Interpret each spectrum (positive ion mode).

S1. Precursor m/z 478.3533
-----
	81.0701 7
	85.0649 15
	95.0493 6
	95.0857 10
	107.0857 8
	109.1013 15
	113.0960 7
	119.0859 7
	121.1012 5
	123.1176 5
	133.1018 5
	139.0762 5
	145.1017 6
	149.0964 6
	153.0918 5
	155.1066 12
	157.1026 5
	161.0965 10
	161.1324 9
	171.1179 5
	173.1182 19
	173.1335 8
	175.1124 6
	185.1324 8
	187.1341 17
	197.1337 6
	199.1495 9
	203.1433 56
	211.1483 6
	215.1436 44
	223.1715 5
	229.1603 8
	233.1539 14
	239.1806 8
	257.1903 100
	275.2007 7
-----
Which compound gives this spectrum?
Fragments: 257.1903 C18H25O+, 203.1433 C14H19O+. Best ion formula, uncertain: C28H48NO5+. (p = 0.56). It comes off at 662 s.

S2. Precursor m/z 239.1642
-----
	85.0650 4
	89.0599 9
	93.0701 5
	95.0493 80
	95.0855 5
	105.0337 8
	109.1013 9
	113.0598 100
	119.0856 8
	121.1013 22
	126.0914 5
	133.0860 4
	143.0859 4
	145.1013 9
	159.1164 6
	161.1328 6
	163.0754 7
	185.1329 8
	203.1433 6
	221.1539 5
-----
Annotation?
Composition C14H23O3+; not identified further. This scan alone may not settle the call. (p = 0.98). It comes off at 666 s.

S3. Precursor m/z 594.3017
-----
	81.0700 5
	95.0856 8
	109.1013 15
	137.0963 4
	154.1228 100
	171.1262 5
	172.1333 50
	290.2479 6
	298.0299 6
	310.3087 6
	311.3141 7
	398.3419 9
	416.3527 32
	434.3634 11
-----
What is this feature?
By mass alone: 172.1333 C9H18NO2+, 154.1228 C9H16NO+, 109.1013 C8H13+. Formula: undetermined. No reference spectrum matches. It comes off at 685 s.

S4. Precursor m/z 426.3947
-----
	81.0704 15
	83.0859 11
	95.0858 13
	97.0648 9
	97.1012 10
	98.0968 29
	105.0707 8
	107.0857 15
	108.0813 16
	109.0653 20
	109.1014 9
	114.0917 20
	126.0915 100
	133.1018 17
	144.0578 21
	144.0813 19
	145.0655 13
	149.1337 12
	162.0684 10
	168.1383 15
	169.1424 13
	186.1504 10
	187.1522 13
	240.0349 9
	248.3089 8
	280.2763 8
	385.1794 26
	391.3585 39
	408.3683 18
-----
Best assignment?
Neutral losses: H2O + NH3 to 391.3585. Best ion formula, uncertain: C26H52NO3+. Another ion of the same compound would help confirm this. (p = 0.68). It comes off at 697 s.

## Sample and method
Source given for the study: environmental samples
Acquired on: Q Exactive
Study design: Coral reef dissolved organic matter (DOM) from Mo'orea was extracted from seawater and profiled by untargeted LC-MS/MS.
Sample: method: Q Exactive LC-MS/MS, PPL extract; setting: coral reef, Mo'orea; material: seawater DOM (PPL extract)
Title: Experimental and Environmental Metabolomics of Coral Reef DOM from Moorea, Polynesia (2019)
